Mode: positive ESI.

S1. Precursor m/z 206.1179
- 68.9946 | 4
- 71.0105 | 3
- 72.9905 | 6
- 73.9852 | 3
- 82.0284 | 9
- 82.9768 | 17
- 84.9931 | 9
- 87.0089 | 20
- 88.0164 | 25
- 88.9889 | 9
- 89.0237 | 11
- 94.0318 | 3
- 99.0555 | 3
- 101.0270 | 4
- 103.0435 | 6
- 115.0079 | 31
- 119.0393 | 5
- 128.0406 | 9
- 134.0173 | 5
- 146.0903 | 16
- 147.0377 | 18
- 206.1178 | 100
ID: Low-mass fragments fit 82.0284 C4H4NO+. No confident formula. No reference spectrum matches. Eluted at 0.3 min.

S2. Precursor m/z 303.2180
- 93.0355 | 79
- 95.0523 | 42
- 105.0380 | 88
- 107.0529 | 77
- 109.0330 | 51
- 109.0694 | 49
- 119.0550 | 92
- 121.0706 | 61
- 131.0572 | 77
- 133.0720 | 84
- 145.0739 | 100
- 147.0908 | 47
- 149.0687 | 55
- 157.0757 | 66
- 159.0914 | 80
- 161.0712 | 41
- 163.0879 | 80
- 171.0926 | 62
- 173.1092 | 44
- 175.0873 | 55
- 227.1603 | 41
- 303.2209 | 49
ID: Low-mass fragments fit 159.0914 C10H11N2+, 157.0757 C10H9N2+. No confident formula. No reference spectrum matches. Eluted at 3.2 min.

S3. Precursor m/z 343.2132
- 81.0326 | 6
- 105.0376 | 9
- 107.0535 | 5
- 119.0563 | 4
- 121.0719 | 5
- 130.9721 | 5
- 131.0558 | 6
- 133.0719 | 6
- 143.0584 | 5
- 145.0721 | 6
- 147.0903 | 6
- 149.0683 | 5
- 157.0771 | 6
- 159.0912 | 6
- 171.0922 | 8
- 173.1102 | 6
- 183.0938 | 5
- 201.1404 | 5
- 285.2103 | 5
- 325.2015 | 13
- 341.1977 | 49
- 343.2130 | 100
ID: Losses from the precursor: H2O to 325.2015. Low-mass fragments fit 171.0922 C11H11N2+, 159.0912 C10H11N2+. Formula candidates: C19H27N4O2+, score 0.41. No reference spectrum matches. Eluted at 4.0 min.

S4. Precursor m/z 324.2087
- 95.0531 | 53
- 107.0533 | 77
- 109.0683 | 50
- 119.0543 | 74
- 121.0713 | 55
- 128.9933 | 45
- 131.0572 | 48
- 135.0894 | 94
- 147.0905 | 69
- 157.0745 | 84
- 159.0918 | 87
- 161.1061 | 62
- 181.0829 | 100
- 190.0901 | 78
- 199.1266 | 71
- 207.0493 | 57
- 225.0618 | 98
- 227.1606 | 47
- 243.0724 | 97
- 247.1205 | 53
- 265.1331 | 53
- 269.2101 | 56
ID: Low-mass fragments fit 159.0918 C10H11N2+. No confident formula. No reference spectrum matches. Eluted at 5.2 min.

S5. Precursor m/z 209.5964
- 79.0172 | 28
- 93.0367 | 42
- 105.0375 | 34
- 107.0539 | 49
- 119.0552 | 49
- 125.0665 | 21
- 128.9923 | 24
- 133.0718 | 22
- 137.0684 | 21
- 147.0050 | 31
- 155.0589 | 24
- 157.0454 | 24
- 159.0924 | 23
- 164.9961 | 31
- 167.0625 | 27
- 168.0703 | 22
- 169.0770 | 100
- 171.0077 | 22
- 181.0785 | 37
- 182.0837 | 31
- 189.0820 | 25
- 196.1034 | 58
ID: No confident formula. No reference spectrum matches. Eluted at 5.8 min.

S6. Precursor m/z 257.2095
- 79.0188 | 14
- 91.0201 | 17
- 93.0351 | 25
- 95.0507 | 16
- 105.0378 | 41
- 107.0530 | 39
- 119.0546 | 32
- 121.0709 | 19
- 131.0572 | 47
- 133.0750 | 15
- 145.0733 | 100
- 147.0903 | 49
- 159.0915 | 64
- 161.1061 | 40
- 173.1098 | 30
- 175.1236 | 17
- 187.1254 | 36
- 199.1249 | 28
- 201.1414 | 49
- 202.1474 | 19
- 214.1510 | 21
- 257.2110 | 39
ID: No confident formula. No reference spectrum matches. Eluted at 5.8 min.

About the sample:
Source: Sarcophyton glaucum
Acquired on: maXis
Study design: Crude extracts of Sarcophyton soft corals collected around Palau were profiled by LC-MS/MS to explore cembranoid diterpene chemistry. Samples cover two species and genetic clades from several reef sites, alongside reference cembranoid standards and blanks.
Method: C18 reverse phase, ESI positive, maXis
Material: soft coral crude extract
Strain: S. glaucum clade F
Latitude and longitude as deposited: 7.08 N, 134.26 E
Extract: dichloromethane-methanol (1:1)
Setting: Turtle Cove
Study: Sarcophyton coral samples from Palau
Keywords: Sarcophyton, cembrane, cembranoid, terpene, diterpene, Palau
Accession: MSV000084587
